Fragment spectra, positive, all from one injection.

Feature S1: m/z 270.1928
{98.0601, 49} C5H8NO+
{141.1022, 18}
{166.1228, 16}
{182.1653, 26}
{183.1493, 211} C10H19N2O+ loss of C2H5N3O
{210.1605, 31}
{211.1442, 796} C11H19N2O2+ loss of CH5N3
{253.1660, 134} C12H21N4O2+ loss of NH3
{270.1927, 999} precursor
What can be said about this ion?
Tentatively cyclo(L-Leu-Arg), CC(C)CC1NC(=O)C(CCCNC(=N)N)NC1=O or a related isomer (C12H23N5O2, [M+H]+). Class: Carboxylic acids and derivatives. Confidence 0.51. Observed at 0.9 min.
Ranked candidates for C12H23N5O2 [M+H]+: 36% cyclo(L-Leu-Arg), CC(C)CC1NC(=O)C(CCCNC(=N)N)NC1=O; 8% CCC(C)C1NC(=O)C(CCCNC(=N)N)NC1=O (in silico); 56% none of these

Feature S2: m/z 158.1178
{84.0810, 752} C5H10N+ loss of C3H6O2
{85.0649, 999} C5H9O+ loss of C3H7NO
{97.0077, 40}
{102.0914, 258} C5H12NO+ loss of C3H4O
{106.9920, 52}
{125.0026, 107}
{140.1069, 21}
{158.1177, 76} precursor
What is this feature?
[M+H]+ of C8H15NO2; best candidate, uncertain: N-(4-oxopentyl)propanamide, CCC(=O)NCCCC(C)=O. Confidence 0.70. Observed at 1.0 min.
Ranked candidates for C8H15NO2 [M+H]+: 70% N-(4-oxopentyl)propanamide, CCC(=O)NCCCC(C)=O; 30% none of these

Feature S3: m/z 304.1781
{86.0966, 453} C5H12N+
{91.0544, 27}
{98.0602, 101} C5H8NO+
{99.0555, 26}
{100.0394, 28}
{120.0809, 53} C8H10N+
{127.0503, 132} C5H7N2O2+
{132.1020, 287} C6H14NO2+
{143.1180, 97} C7H15N2O+
{145.0609, 172}
{173.0559, 141}
{175.0865, 27}
{189.1234, 74}
{200.1070, 42} C13H14NO+
{216.1497, 32}
{217.1339, 257} C13H17N2O+ loss of C2H5N3O
{240.1344, 171}
{244.1446, 47} C14H18N3O+ loss of CH4N2O
{245.1287, 934} C14H17N2O2+ loss of CH5N3
{258.1454, 26}
{287.1507, 139} C15H19N4O2+ loss of NH3
{304.1772, 999} precursor
Which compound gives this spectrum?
[M+H]+ of C15H21N5O2; probably N=C(N)NCCCC1NC(=O)C(Cc2ccccc2)NC1=O or a near isomer. Class: Carboxylic acids and derivatives. Confidence 0.72. Observed at 0.9 min.
Ranked candidates for C15H21N5O2 [M+H]+: 72% N=C(N)NCCCC1NC(=O)C(Cc2ccccc2)NC1=O; 28% none of these

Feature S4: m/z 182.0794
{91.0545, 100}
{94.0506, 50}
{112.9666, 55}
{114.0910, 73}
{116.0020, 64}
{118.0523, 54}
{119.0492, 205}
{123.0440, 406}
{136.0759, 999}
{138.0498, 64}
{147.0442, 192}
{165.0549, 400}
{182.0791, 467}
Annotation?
Ion formula probably C7H13NNaO3+. A better scan would help confirm this. Observed at 1.0 min.

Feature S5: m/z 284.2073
{86.0969, 21}
{89.0599, 612} C4H9O2+
{119.0161, 24}
{133.0860, 566} C6H13O3+
{151.0968, 39}
{177.1124, 90}
{187.8712, 23}
{195.1222, 41} C8H19O5+ loss of C4H11NO
{239.1492, 999} C10H23O6+ loss of C2H7N
{239.1738, 47}
{249.0871, 36}
{267.0975, 24}
{275.0096, 24}
Identity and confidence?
[M+NH4]+ of C12H26O6; best candidate, uncertain: 3,6,9,12,15-Pentaoxaheptadecan-1-ol, CCOCCOCCOCCOCCOCCO. Class: Organooxygen compounds. Confidence 0.54. Observed at 1.0 min.
Ranked candidates for C12H26O6 [M+NH4]+: 54% 3,6,9,12,15-Pentaoxaheptadecan-1-ol, CCOCCOCCOCCOCCOCCO; 46% none of these

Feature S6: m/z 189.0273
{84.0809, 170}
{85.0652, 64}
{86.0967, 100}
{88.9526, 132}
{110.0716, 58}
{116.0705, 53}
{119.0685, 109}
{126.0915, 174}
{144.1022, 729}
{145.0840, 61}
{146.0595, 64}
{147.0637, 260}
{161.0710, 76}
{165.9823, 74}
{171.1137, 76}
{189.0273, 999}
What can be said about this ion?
Ion formula C7H6N2NaO3+; adduct and structure open. Another ion of the same compound would help confirm this. Much of the strong signal is not assigned to this ion. Observed at 1.0 min.

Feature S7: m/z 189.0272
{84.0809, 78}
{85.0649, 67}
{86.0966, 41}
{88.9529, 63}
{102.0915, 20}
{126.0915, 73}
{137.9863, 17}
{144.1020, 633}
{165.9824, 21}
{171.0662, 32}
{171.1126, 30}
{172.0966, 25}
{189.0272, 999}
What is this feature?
Ion formula C7H6N2NaO3+; adduct and structure open. Another ion of the same compound would help confirm this. Observed at 0.9 min.

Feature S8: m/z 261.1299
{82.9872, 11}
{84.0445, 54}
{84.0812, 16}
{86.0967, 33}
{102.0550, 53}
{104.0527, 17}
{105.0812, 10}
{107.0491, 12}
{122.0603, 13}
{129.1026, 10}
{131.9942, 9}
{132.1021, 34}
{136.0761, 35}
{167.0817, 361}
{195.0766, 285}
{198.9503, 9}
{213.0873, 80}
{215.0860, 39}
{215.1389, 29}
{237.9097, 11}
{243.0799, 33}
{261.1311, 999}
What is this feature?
Ion formula probably C10H22NaO6+. Another ion of the same compound would help confirm this. Observed at 0.9 min.

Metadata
Organism: Bacillus subtilis
MS platform: Q Exactive
Title: Bacillus-Fungus interaction IV
Keywords: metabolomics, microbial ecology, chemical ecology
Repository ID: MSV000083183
